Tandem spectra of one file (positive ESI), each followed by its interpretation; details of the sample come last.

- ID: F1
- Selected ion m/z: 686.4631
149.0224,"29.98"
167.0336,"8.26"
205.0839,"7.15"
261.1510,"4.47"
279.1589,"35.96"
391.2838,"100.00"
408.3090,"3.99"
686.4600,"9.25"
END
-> Best ion formula, uncertain: C40H64NO8+. This ion alone may not settle the call. RT = 221 s.
Peak formulas, by exact mass: 149.0224 C8H5O3+ | 167.0336 C8H7O4+ | 205.0839 C12H13O3+ | 279.1589 C16H23O4+ | 391.2838 C24H39O4+ | 686.4600 C40H64NO8+ precursor

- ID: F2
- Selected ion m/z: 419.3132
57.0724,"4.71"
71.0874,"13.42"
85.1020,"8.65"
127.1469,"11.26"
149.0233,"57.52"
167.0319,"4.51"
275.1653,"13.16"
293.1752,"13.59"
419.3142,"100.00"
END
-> Likely Diisononyl phthalate, CC(C)CCCCCCOC(=O)c1ccccc1C(=O)OCCCCCCC(C)C or a close isomer (C26H42O4, [M+H]+). Likely class: Benzene and substituted derivatives. RT = 268 s.
Possible structures for C26H42O4 [M+H]+ (probability): Diisononyl phthalate, CC(C)CCCCCCOC(=O)c1ccccc1C(=O)OCCCCCCC(C)C: 0.76 | Bis(3,5,5-trimethylhexyl) phthalate, CC(CCOC(=O)c1ccccc1C(=O)OCCC(C)CC(C)(C)C)CC(C)(C)C: 0.08 | something else: 0.16
Peak formulas, by exact mass: 85.1020 C6H13+ | 127.1469 C9H19+ | 149.0233 C8H5O3+ | 275.1653 C17H23O3+ (loss of C9H20O) | 293.1752 C17H25O4+ (loss of C9H18) | 419.3142 C26H43O4+ precursor

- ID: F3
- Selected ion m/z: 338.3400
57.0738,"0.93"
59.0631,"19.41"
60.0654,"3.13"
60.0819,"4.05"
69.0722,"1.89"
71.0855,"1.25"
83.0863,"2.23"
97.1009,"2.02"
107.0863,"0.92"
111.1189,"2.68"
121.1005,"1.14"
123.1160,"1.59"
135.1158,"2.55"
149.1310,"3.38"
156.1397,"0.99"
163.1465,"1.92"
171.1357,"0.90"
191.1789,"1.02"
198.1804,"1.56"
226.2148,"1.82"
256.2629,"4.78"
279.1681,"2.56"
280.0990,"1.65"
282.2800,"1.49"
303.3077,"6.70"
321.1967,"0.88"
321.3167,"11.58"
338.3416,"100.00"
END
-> Composition C22H44NO+; not identified further. RT = 226 s

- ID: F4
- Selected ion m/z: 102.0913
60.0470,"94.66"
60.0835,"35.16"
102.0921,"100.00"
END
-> Best ion formula, uncertain: C5H12NO+. RT = 287 s

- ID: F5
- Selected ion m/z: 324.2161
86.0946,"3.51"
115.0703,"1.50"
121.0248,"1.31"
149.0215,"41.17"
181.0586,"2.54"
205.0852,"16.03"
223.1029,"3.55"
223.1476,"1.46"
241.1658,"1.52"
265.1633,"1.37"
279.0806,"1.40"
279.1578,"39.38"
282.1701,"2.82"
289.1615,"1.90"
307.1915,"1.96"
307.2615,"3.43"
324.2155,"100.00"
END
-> Best ion formula, uncertain: C18H30NO4+. The call may need more than this one scan. RT = 287 s

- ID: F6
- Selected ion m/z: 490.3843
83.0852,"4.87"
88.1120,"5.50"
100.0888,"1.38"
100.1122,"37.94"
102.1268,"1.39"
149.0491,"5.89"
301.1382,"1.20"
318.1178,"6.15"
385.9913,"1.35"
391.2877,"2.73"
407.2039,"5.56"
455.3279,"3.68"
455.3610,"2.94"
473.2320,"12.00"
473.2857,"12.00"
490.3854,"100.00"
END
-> Fragments with one fitting formula: 100.1122 C6H14N+, 88.1120 C5H14N+, 83.0852 C6H11+. RT = 317 s

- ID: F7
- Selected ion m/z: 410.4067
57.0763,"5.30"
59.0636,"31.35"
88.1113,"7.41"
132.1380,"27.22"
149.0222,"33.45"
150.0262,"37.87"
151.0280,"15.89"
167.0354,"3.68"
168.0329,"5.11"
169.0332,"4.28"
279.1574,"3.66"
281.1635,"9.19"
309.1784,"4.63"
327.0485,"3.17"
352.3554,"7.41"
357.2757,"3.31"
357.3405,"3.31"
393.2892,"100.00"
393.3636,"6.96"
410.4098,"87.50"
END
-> Fragments with one fitting formula: 132.1380 C7H18NO+, 88.1113 C5H14N+. RT = 307 s

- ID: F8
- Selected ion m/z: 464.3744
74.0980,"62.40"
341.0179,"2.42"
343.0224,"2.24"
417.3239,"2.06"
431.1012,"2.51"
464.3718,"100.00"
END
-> Best ion formula, uncertain: C28H50NO4+. A better scan would help confirm this. RT = 225 s

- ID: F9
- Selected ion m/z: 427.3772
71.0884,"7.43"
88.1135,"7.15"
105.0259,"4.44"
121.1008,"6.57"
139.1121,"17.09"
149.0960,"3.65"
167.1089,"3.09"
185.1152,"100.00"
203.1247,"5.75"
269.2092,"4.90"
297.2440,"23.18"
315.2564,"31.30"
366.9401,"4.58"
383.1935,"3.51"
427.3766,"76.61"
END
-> Composition C26H51O4+; not identified further. A better scan would help confirm this. RT = 332 s

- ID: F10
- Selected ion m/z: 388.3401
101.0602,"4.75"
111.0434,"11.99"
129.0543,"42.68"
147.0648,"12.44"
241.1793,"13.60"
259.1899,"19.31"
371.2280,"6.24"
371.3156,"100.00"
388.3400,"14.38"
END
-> [M+NH4]+ of C22H42O4, probably Di(2-ethylhexyl) adipate, CCCCC(CC)COC(=O)CCCCC(=O)OCC(CC)CCCC. Likely class: Fatty Acyls. RT = 224 s.
Possible structures for C22H42O4 [M+NH4]+ (probability): Di(2-ethylhexyl) adipate, CCCCC(CC)COC(=O)CCCCC(=O)OCC(CC)CCCC: 0.85 | Dioctyl adipate, CCCCCCCCOC(=O)CCCCC(=O)OCCCCCCCC: 0.07 | something else: 0.08
Peak formulas, by exact mass: 101.0602 C5H9O2+ | 111.0434 C6H7O2+ | 129.0543 C6H9O3+ | 147.0648 C6H11O4+ | 259.1899 C14H27O4+ (loss of C8H19N) | 371.3156 C22H43O4+ (loss of NH3) | 388.3400 C22H46NO4+ precursor

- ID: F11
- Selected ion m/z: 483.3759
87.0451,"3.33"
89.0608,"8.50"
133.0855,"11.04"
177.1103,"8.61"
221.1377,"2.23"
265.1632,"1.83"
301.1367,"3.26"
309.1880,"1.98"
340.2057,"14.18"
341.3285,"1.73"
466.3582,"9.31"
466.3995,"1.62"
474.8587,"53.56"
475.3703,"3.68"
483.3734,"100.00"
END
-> Fragments with one fitting formula: 89.0608 C4H9O2+, 87.0451 C4H7O2+. Possible markers: 89.0608 (polyethylene glycol unit). RT = 230 s

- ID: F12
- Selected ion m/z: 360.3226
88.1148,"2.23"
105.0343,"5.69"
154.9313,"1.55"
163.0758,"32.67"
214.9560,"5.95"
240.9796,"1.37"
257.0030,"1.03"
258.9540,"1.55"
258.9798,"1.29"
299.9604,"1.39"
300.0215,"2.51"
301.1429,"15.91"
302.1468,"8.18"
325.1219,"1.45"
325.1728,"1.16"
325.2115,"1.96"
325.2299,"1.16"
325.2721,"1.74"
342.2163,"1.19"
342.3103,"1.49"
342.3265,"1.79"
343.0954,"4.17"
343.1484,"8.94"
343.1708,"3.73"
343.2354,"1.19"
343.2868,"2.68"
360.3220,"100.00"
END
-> Composition C22H43NNaO+; not identified further. This ion alone may not settle the call. RT = 244 s

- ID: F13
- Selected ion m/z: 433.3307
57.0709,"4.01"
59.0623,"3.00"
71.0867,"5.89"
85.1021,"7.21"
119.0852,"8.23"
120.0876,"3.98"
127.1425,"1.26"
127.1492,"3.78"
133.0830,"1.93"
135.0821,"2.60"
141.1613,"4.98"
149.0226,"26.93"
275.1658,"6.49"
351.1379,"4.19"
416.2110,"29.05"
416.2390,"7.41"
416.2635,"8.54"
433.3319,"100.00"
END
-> C27H45O4+; most likely C27H44O4 as [M+H]+. No structure assigned. Likely class: Benzene and substituted derivatives. RT = 303 s.
Possible structures for C27H44O4 [M+H]+ (probability): 2-O-decyl 1-O-nonyl benzene-1,2-dicarboxylate, CCCCCCCCCCOC(=O)c1ccccc1C(=O)OCCCCCCCCC: 0.14 | something else: 0.86
Peak formulas, by exact mass: 57.0709 C4H9+ | 71.0867 C5H11+ | 85.1021 C6H13+ | 119.0852 C9H11+ | 127.1492 C9H19+ | 149.0226 C8H5O3+ | 275.1658 C17H23O3+ (loss of C10H22O) | 433.3319 C27H45O4+ precursor

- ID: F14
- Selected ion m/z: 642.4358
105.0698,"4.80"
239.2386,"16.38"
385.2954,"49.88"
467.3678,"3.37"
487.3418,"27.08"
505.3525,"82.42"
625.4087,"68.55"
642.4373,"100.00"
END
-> Ranked ion formulas (unconfirmed): C38H60NO7+ 0.75. Under C38H60NO7+: peaks explained: 625.4087 C38H57O7+, 505.3525 C30H49O6+, 487.3418 C30H47O5+, 467.3678 C35H47+, 385.2954 C22H41O5+, 105.0698 C8H9+. Neutral losses: NH3 to 625.4087. RT = 280 s

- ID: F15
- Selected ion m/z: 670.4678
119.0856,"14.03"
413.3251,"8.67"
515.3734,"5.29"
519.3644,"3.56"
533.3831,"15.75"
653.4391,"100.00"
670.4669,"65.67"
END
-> C40H64NO7+; most likely C40H60O7 as [M+NH4]+. No structure assigned. RT = 327 s.
Possible structures for C40H60O7 [M+NH4]+ (probability): CCCCCCCCCCCCCCCCCC(=O)OCC(O)C1OC(c2ccc(C)cc2)OC2COC(c3ccc(C)cc3)OC21: 0.30 | CCCCCCCCCCCCCCCCCC(=O)OCC(O)C1OC(c2ccc(C)c(C)c2)OC2COC(c3ccccc3)OC21 (in silico): 0.03 | CCCCCCCCCCCCCCCC(=O)OCC(O)C1OC(c2ccc(CC)cc2)OC2COC(c3ccc(CC)cc3)OC21 (in silico): 0.03 | something else: 0.64
Peak formulas, by exact mass: 119.0856 C9H11+ | 413.3251 C24H45O5+ | 515.3734 C32H51O5+ (loss of C8H13NO2) | 533.3831 C32H53O6+ (loss of C8H11NO) | 653.4391 C40H61O7+ (loss of NH3) | 670.4669 C40H64NO7+ precursor

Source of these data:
Study design: Huh-7 (HuH-7 Lok) hepatoma cells with stable overexpression or shRNA knockdown of NAFLD-associated genes (GCKR, PPP1R3B, TM6SF2) were lipid-starved and loaded with oleic acid. Untargeted lipidomics compares each modified line with its vector or non-targeting control.
Material: lipid standard mixture
Method: positive mode QTOF lipidomics
Run type: standard
Study: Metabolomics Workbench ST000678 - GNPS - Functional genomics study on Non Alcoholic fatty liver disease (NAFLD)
